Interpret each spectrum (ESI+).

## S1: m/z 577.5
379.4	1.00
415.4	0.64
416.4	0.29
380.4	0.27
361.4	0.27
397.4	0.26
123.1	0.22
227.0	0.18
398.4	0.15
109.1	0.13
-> Likely CC(O)CCCCCCCCCCCCCCCCCCCCCC(O)CCOC1OC(CO)C(O)C(O)C1O or a close isomer (C32H64O8, [M+H]+). Retention 17.6 min.

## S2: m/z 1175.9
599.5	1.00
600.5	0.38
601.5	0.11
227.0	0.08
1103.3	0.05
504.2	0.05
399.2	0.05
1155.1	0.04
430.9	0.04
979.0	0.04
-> Ion formula probably C64H128NaO16+. Another ion of the same compound would help confirm this. Retention 17.7 min.

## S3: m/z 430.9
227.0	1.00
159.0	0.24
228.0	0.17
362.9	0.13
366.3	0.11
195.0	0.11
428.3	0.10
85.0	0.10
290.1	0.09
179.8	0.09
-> Reads as inorganic or metal-containing ion. A better scan would help confirm this. (p = 0.63). Retention 19.6 min.

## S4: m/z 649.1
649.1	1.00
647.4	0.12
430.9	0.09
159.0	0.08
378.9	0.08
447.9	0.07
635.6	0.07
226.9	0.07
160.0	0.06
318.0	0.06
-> Reads as inorganic or metal-containing ion. (p = 0.65). Retention 19.9 min.

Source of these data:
Source: Peltigera hymenina (lichen)
Instrument: maXis
Run details: material: lichen surface scrape; extract: 50:50 acetonitrile/water; method: UHPLC C18, Maxis Q-TOF, positive ESI
Data set: Peltigera sp Lichen Average Surface Scrape
